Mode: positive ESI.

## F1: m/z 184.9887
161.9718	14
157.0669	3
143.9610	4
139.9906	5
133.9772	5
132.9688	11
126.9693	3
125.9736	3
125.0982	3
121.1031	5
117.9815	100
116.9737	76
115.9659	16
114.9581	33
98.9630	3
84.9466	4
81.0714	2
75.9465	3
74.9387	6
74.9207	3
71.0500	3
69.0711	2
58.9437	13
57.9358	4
Reads as inorganic or metal-containing ion. Estimated probability 0.80. It comes off at 5.4 min.

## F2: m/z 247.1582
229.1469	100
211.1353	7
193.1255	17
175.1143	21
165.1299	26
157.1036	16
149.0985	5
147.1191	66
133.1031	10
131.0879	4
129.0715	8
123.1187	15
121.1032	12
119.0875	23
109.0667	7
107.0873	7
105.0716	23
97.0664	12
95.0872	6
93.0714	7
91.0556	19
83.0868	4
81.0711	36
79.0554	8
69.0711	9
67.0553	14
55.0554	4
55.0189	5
Mass differences fit H2O to 229.1469, 3 H2O to 193.1255. It comes off at 4.6 min.

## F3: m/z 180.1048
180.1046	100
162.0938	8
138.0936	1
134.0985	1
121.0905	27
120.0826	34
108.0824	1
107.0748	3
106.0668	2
Mass differences fit H2O to 162.0938, C2H4O2 to 120.0826. It comes off at 5.3 min.

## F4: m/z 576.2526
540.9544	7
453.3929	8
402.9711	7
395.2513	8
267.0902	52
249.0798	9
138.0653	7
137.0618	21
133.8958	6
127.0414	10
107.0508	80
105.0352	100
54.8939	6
Ranked ion formulas (unconfirmed): C32H38N3O5S+ (score 0.10, explains 72%). It comes off at 5.3 min.

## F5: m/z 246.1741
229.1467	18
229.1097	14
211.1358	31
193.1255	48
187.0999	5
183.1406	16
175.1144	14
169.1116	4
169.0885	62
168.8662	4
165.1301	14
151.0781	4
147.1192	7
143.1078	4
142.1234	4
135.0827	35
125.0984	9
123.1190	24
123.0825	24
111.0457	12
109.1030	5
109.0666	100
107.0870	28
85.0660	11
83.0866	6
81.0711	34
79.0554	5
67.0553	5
Mass differences fit NH3 to 229.1467, H2O + NH3 to 211.1358. It comes off at 4.8 min.

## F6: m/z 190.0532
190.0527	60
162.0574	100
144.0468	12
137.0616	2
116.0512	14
C7H12NO3S+; most likely C7H11NO3S as [M+H]+. No structure assigned. This scan alone may not settle the call. Estimated probability 0.85. It comes off at 4.7 min.
Possible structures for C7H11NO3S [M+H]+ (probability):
14% CC(NC1CCSC1=O)C(=O)O
86% something else
Fragment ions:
190.0527: precursor
162.0574: C6H12NO2S+ loss of CO
144.0468: C6H10NOS+ loss of CH2O2

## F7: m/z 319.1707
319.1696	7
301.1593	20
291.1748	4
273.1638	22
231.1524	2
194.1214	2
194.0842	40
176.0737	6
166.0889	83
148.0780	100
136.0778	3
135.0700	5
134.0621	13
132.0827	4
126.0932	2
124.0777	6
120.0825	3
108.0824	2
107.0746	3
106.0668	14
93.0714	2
Mass differences fit H2O to 301.1593, CH2O2 to 273.1638. It comes off at 4.8 min.

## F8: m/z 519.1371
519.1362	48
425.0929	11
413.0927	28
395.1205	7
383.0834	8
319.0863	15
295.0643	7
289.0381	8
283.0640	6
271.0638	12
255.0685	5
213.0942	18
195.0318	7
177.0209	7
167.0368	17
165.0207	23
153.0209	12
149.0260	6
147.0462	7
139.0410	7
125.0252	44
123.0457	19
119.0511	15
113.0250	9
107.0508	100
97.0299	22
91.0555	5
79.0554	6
Reads as calcium adduct ion (CaC18H29N3O12+). Estimated probability 0.50. It comes off at 5.3 min.

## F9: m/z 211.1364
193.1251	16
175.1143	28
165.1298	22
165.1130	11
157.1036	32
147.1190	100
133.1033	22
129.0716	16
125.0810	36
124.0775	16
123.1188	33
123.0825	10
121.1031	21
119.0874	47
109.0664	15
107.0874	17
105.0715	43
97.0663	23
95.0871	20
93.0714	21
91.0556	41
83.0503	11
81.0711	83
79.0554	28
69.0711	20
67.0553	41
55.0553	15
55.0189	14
Mass differences fit H2O to 193.1251, 2 H2O to 175.1143, CH2O2 to 165.1298, 3 H2O to 157.1036. It comes off at 4.6 min.

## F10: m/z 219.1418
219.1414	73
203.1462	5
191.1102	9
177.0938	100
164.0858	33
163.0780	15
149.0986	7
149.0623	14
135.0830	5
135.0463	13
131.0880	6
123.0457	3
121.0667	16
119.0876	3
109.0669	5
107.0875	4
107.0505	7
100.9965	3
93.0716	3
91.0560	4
Mass differences fit C3H6 to 177.0938, C4H8 to 163.0780. It comes off at 4.7 min.

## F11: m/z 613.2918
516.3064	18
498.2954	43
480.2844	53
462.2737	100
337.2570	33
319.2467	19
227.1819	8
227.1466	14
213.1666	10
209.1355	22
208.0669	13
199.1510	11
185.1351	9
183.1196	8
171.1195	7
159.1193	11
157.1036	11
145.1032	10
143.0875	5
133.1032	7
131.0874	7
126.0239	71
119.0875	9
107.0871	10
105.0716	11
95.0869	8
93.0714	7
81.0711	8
No confident match or formula. It comes off at 5.0 min.

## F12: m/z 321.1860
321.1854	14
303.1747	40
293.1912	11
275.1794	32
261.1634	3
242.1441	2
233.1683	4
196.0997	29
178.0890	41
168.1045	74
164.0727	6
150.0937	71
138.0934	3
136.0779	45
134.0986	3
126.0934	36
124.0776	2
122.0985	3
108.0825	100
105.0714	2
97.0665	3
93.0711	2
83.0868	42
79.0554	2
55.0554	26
Mass differences fit H2O to 303.1747, CO to 293.1912, CH2O2 to 275.1794. It comes off at 5.0 min.

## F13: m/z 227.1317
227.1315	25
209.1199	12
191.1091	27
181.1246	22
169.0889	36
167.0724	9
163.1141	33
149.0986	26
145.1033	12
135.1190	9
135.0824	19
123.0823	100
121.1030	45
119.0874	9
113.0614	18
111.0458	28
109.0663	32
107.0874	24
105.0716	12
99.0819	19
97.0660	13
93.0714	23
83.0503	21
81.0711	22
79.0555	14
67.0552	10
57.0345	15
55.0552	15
Mass differences fit H2O to 209.1199. It comes off at 4.8 min.

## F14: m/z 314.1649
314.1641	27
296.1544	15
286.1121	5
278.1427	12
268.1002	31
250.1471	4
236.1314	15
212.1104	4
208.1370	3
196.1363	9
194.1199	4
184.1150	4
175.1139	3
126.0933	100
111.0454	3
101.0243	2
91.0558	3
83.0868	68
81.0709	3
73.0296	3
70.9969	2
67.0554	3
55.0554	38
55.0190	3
Mass differences fit H2O to 296.1544, 2 H2O to 278.1427. It comes off at 4.7 min.

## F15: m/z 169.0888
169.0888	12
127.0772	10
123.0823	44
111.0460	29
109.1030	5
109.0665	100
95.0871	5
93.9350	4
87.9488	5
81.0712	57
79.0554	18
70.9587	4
Mass differences fit C2H2O to 127.0772, CH2O2 to 123.0823, C2H4O2 to 109.0665. It comes off at 4.8 min.

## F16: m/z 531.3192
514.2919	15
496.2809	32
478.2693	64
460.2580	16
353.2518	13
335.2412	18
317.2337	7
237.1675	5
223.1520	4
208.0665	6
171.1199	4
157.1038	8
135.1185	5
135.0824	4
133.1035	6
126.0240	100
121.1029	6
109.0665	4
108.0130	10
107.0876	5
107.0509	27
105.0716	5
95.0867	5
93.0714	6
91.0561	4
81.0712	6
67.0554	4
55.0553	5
Mass differences fit NH3 to 514.2919, H2O + NH3 to 496.2809. It comes off at 5.2 min.

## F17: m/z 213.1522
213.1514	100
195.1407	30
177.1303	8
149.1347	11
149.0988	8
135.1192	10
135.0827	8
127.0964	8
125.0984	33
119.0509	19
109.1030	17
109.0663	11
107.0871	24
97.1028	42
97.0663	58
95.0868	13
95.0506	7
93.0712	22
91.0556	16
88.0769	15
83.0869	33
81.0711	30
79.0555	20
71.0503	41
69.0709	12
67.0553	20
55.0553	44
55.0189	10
Mass differences fit H2O to 195.1407, 2 H2O to 177.1303. It comes off at 4.8 min.

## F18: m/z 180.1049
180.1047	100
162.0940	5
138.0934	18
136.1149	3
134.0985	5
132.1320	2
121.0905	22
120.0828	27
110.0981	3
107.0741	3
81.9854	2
Mass differences fit H2O to 162.0940, C2H2O to 138.0934, CH2O2 to 134.0985, C2H4O2 to 120.0828. It comes off at 4.7 min.

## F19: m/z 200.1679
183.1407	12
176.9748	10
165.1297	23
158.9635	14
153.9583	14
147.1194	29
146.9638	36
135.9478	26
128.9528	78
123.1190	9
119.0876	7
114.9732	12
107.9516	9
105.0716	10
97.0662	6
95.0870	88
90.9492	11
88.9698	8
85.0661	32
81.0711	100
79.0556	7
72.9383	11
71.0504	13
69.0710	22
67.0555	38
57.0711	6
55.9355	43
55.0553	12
Mass differences fit NH3 to 183.1407, H2O + NH3 to 165.1297. It comes off at 5.2 min.

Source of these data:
Sample origin: Mus musculus
Acquired on: Q Exactive
Data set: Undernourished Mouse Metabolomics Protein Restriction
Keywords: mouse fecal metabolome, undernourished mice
